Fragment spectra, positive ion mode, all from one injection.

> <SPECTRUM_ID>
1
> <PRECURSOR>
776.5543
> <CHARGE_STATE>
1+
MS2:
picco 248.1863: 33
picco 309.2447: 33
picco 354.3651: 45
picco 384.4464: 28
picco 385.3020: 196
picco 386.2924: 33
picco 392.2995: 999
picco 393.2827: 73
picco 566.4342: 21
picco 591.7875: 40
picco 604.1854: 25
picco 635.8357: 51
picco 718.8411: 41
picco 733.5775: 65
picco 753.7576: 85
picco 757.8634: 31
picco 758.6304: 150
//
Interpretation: Ion formula probably C45H79NO7P+. This scan alone may not settle the call. Elutes at 75.0 min.

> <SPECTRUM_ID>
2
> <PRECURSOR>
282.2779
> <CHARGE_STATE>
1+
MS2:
picco 95.0853: 113 "C7H11+"
picco 97.1010: 168 "C7H13+"
picco 100.0755: 69 "C5H10NO+"
picco 109.1009: 97 "C8H13+"
picco 111.0802: 61 "C7H11O+"
picco 111.1166: 118 "C8H15+"
picco 114.0910: 127 "C6H12NO+"
picco 121.1009: 92 "C9H13+"
picco 123.1165: 55 "C9H15+"
picco 128.1066: 103 "C7H14NO+"
picco 135.1165: 134 "C10H15+"
picco 142.1221: 72 "C8H16NO+"
picco 149.1320: 123 "C11H17+"
picco 163.1476: 79
picco 177.1633: 55
picco 247.2413: 382 "C18H31+ (loss of H2O + NH3)"
picco 265.2518: 356 "C18H33O+ (loss of NH3)"
picco 282.2784: 999 "precursor"
//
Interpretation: Tentatively the lipid FA 18:1 amide (C18H35NO, [M+H]+). Elutes at 75.0 min.

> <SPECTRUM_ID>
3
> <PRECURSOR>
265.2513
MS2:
picco 95.0853: 52 "C7H11+"
picco 97.0645: 18 "C6H9O+"
picco 97.1009: 62 "C7H13+"
picco 109.1008: 46 "C8H13+"
picco 111.0801: 21 "C7H11O+"
picco 111.1167: 40 "C8H15+"
picco 121.1008: 35 "C9H13+"
picco 123.1164: 29 "C9H15+"
picco 135.1164: 44 "C10H15+"
picco 137.1320: 24 "C10H17+"
picco 149.1320: 40 "C11H17+"
picco 151.1479: 23 "C11H19+"
picco 163.1478: 20 "C12H19+"
picco 222.9761: 184
picco 223.9772: 189
picco 224.9780: 90
picco 247.2412: 159 "C18H31+ (loss of H2O)"
picco 265.2514: 999 "precursor"
//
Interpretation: Composition C18H33O+; not identified further. Class: Fatty Acyls. Elutes at 74.3 min.

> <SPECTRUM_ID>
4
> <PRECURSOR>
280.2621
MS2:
picco 95.0853: 359 "C7H11+"
picco 97.1009: 177 "C7H13+"
picco 109.1009: 346 "C8H13+"
picco 114.0909: 157 "C6H12NO+"
picco 121.1008: 159 "C9H13+"
picco 123.1164: 215 "C9H15+"
picco 128.1066: 151 "C7H14NO+"
picco 133.1007: 159 "C10H13+"
picco 135.1163: 159 "C10H15+"
picco 147.1163: 181 "C11H15+"
picco 149.1320: 184 "C11H17+"
picco 161.1319: 175
picco 163.1476: 156 "C12H19+"
picco 165.1631: 151 "C12H21+"
picco 175.1474: 150
picco 245.2255: 909 "C18H29+ (loss of H2O + NH3)"
picco 263.2361: 999 "C18H31O+ (loss of NH3)"
picco 280.2623: 824 "precursor"
//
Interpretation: Ion C18H34NO+, likely [M+H]+ of C18H33NO; structure open. Class: Fatty Acyls. Elutes at 74.0 min.

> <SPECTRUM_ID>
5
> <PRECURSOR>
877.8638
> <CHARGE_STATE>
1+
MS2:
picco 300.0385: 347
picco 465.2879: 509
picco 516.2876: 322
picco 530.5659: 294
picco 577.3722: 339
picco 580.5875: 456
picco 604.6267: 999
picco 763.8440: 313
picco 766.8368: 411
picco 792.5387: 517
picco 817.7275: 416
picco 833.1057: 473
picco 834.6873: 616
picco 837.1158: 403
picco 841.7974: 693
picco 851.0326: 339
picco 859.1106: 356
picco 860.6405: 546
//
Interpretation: Ion formula probably C56H113N2O4+. Another ion of the same compound would help confirm this. Elutes at 74.8 min.

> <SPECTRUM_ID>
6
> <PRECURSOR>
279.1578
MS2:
picco 95.0852: 299 "C7H11+"
picco 107.0857: 139 "C8H11+"
picco 109.1007: 328 "C8H13+"
picco 119.0857: 117 "C9H11+"
picco 121.1013: 211 "C9H13+"
picco 123.0800: 243 "C8H11O+"
picco 123.1162: 144 "C9H15+"
picco 133.0996: 114
picco 135.1166: 218 "C10H15+"
picco 137.0956: 206 "C9H13O+"
picco 149.0228: 999 "C8H5O3+"
picco 149.1319: 134 "C11H17+"
picco 163.1122: 122 "C11H15O+"
picco 201.0454: 347
picco 219.0543: 166
picco 261.1781: 127
picco 261.2189: 215
picco 262.2229: 170
//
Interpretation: Ion C16H23O4+, likely [M+H]+ of C16H22O4; structure open. Class: Benzene and substituted derivatives. Elutes at 74.3 min.
Candidates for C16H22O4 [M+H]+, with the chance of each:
- Dibutyl phthalate, CCCCOC(=O)c1ccccc1C(=O)OCCCC 0.30
- Diisobutyl phthalate, CC(C)COC(=O)c1ccccc1C(=O)OCC(C)C 0.07
- none of these 0.63

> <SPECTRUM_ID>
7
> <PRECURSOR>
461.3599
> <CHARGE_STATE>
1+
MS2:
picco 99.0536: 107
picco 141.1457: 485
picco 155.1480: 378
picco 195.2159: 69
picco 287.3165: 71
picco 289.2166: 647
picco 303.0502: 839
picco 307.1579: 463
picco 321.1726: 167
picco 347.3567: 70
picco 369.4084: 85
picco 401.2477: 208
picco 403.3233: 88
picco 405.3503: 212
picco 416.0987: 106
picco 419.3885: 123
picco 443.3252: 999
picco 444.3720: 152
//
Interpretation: Ion formula probably C29H49O4+. Some main peaks are unassigned, so the spectrum may be mixed. Elutes at 74.6 min.

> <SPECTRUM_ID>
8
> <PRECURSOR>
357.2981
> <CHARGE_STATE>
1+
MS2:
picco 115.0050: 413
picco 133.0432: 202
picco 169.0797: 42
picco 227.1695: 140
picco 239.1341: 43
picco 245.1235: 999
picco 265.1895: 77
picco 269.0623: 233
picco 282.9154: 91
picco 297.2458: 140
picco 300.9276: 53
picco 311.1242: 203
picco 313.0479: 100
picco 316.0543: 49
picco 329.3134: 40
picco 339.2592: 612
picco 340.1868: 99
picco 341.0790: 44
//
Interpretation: Ion formula probably C21H41O4+. This scan alone may not settle the call. Some main peaks are unassigned, so the spectrum may be mixed. Elutes at 74.3 min.

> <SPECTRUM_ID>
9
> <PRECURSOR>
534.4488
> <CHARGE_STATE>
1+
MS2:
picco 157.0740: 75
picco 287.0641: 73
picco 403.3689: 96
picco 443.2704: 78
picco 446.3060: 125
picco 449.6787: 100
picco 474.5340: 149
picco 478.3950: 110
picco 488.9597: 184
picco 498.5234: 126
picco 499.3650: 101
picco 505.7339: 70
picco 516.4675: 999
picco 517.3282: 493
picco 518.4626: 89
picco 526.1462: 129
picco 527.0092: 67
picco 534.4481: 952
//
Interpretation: Ion formula probably C33H60NO4+. This scan alone may not settle the call. Some main peaks are unassigned, so the spectrum may be mixed. Elutes at 75.0 min.

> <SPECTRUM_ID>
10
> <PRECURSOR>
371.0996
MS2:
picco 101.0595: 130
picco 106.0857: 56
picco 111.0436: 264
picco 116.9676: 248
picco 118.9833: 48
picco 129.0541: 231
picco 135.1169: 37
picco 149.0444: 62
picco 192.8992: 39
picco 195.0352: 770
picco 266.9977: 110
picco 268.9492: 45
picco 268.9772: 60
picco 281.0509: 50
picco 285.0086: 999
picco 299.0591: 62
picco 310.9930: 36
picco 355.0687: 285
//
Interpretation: Reads as siloxane background ion. Elutes at 75.2 min.

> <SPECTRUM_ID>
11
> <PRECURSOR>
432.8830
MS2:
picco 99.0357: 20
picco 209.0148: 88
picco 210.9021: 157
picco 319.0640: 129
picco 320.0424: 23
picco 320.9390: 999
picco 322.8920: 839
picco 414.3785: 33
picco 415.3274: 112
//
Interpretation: Reads as inorganic or metal-containing ion. This scan alone may not settle the call. Elutes at 75.2 min.

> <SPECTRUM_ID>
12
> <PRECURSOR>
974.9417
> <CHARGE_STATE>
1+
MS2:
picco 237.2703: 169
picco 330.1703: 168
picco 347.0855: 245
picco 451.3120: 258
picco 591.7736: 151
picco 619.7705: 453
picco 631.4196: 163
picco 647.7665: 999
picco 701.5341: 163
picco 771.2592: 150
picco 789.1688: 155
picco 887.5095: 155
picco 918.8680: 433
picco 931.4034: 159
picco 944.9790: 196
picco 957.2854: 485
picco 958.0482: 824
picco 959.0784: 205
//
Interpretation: Ion formula probably C63H124NO5+. This scan alone may not settle the call. Elutes at 74.9 min.

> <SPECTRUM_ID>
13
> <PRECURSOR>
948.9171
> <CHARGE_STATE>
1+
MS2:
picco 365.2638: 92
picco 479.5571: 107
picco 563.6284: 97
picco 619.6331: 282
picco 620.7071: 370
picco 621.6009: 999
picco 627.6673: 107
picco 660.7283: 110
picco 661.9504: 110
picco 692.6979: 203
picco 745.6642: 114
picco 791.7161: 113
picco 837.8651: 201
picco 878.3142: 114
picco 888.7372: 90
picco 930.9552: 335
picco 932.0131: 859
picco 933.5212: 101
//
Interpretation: Ion formula probably C61H120NO5+. What was isolated is the M+2 isotope of that ion. Elutes at 74.4 min.

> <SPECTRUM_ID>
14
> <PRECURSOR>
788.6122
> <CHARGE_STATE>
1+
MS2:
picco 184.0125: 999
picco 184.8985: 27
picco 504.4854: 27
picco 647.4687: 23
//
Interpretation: Ion formula probably C44H87NO8P+. Class: Glycerophospholipids. Elutes at 75.2 min.

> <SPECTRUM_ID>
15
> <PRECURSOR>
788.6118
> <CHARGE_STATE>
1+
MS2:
picco 183.9908: 999 "C7H5O4P+•"
picco 745.4026: 32
picco 770.1256: 29
picco 770.8485: 42
//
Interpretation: Ion formula probably C44H87NO8P+. This scan alone may not settle the call. Elutes at 74.2 min.

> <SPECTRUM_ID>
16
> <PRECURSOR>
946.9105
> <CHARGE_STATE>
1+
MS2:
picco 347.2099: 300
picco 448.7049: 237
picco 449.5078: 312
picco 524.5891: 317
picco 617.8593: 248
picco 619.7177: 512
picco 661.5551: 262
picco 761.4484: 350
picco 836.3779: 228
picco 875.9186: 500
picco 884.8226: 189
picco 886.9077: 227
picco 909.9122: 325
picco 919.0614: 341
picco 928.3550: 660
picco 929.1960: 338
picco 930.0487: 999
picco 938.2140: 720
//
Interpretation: Ion formula probably C61H120NO5+. This scan alone may not settle the call. Elutes at 74.4 min.

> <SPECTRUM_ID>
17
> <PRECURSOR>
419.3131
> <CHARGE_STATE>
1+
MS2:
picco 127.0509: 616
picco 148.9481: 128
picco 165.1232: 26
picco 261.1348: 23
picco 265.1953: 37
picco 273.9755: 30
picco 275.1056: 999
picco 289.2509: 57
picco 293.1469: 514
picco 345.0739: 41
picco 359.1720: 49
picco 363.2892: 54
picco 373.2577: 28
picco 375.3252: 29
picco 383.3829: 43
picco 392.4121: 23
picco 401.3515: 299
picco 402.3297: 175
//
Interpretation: Ion formula probably C26H43O4+. Some main peaks are unassigned, so the spectrum may be mixed. Elutes at 74.9 min.

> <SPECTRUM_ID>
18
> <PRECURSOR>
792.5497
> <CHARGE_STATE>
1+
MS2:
picco 91.0538: 79 "C7H7+"
picco 95.0849: 83 "C7H11+"
picco 100.0802: 73
picco 131.0850: 96 "C10H11+"
picco 145.1014: 95 "C11H13+"
picco 154.1823: 68
picco 184.0726: 270 "C5H15NO4P+"
picco 264.1227: 65 "C14H18NO4+"
picco 264.2676: 807 "C18H34N+"
picco 282.2793: 78 "C18H36NO+"
picco 341.3058: 224 "C24H39N+•"
picco 404.9094: 73
picco 589.3651: 63 "C34H54O6P+"
picco 649.0799: 65
picco 651.5317: 999
picco 655.3809: 66
picco 663.5574: 70
picco 787.9531: 75
//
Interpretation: Composition C45H79NO8P+; not identified further. Class: Glycerophospholipids. Elutes at 74.2 min.

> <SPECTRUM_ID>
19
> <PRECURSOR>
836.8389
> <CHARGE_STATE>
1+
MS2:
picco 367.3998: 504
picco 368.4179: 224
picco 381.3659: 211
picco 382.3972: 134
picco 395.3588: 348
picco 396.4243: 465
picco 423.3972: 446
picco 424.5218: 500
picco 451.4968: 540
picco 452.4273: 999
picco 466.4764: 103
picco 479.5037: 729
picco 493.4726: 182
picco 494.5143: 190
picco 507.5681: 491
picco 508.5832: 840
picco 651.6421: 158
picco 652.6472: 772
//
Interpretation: Ion formula probably C54H110NO4+. This scan alone may not settle the call. Elutes at 74.6 min.

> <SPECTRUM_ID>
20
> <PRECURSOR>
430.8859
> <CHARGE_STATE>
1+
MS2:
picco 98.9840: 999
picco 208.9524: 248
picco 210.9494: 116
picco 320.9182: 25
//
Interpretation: Reads as inorganic or metal-containing ion. Elutes at 74.8 min.

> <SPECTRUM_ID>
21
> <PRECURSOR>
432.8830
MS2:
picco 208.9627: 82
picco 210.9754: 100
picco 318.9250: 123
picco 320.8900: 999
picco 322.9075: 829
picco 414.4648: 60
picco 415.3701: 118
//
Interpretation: Reads as inorganic or metal-containing ion. This scan alone may not settle the call. Elutes at 74.2 min.

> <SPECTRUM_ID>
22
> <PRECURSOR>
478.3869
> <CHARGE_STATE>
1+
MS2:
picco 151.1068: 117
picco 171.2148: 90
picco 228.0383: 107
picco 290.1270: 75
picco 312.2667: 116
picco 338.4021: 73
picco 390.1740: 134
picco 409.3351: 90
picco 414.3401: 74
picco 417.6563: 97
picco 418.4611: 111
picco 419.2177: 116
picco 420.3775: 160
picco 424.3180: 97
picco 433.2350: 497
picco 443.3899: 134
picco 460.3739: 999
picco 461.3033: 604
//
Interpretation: Ion formula probably C29H52NO4+. Elutes at 74.7 min.

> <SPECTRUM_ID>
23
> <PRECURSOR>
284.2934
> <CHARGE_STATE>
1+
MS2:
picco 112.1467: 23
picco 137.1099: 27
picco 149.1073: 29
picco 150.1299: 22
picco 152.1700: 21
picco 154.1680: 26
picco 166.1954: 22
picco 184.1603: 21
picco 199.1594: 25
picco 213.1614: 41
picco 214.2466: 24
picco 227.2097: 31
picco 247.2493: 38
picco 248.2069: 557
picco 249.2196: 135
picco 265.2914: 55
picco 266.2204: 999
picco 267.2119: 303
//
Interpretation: Ion formula probably C18H38NO+. This scan alone may not settle the call. Some main peaks are unassigned, so the spectrum may be mixed. Elutes at 74.0 min.

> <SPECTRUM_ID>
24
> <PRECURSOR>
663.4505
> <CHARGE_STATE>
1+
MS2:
picco 439.2019: 142 "C26H32O4P+"
picco 495.2641: 999 "C30H40O4P+"
picco 551.3270: 683 "C34H48O4P+"
picco 607.3887: 164 "C38H56O4P+ (loss of C4H8)"
//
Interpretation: [M+H]+ of C42H63O4P, probably Tris(2,4-di-tert-butylphenyl)phosphate, CC(C)(C)c1ccc(OP(=O)(Oc2ccc(C(C)(C)C)cc2C(C)(C)C)Oc2ccc(C(C)(C)C)cc2C(C)(C)C)c(C(C)(C)C)c1. Class: Organic phosphoric acids and derivatives. Elutes at 74.0 min.
Candidates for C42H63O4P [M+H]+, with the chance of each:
- Tris(2,4-di-tert-butylphenyl)phosphate, CC(C)(C)c1ccc(OP(=O)(Oc2ccc(C(C)(C)C)cc2C(C)(C)C)Oc2ccc(C(C)(C)C)cc2C(C)(C)C)c(C(C)(C)C)c1 0.80
- tris(3,5-ditert-butylphenyl) phosphate, CC(C)(C)c1cc(OP(=O)(Oc2cc(C(C)(C)C)cc(C(C)(C)C)c2)Oc2cc(C(C)(C)C)cc(C(C)(C)C)c2)cc(C(C)(C)C)c1 0.04
- none of these 0.16

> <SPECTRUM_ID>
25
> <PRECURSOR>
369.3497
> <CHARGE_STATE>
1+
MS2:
picco 95.0853: 447 "C7H11+"
picco 107.0852: 168 "C8H11+"
picco 109.1009: 463 "C8H13+"
picco 121.1008: 208 "C9H13+"
picco 123.1165: 201 "C9H15+"
picco 133.1008: 178 "C10H13+"
picco 135.1164: 517 "C10H15+"
picco 147.1164: 663 "C11H15+"
picco 149.1317: 217 "C11H17+"
picco 161.1319: 565 "C12H17+"
picco 175.1477: 254 "C13H19+"
picco 189.1631: 169 "C14H21+"
picco 203.1789: 163 "C15H23+"
picco 215.1788: 174 "C16H23+"
picco 243.2103: 154 "C18H27+"
picco 259.2411: 236 "C19H31+"
picco 327.0770: 999
picco 369.3507: 899 "precursor"
//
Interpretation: Composition C27H45+; not identified further. Class: Steroids and steroid derivatives. Elutes at 74.8 min.
Candidates, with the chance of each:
- Cholesterol, CC(C)CCCC(C)C1CCC2C3CC=C4CC(O)CCC4(C)C3CCC12C as [M+H-H2O]+ 0.30
- 5-beta-cholestan-3-beta,6-beta-diol, CC(C)CCCC(C)C1CCC2C3CC(O)C4CC(O)CCC4(C)C3CCC12C as [M+H-2H2O]+ 0.09
- CC(C)CCCC(C)C1CCC2C3CCC4CC(O)CC(O)C4(C)C3CCC12C as [M+H-2H2O]+ 0.04
- 5beta-cholestane-3alpha,7alpha-diol, CC(C)CCCC(C)C1CCC2C3C(O)CC4CC(O)CCC4(C)C3CCC12C as [M+H-2H2O]+ 0.03
- none of these 0.54

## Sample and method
Organism or sample type: Mus musculus
Acquired on: LTQ Orbitrap Velos
Study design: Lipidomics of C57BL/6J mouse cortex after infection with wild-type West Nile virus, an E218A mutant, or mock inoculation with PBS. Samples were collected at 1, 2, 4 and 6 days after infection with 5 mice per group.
Treatment: mock (PBS)
Strain: C57BL/6J
Time: 6 days
Method: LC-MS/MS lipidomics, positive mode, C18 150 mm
Extract: MPLEx chloroform/methanol, lipid phase
Material: brain cortex
Title: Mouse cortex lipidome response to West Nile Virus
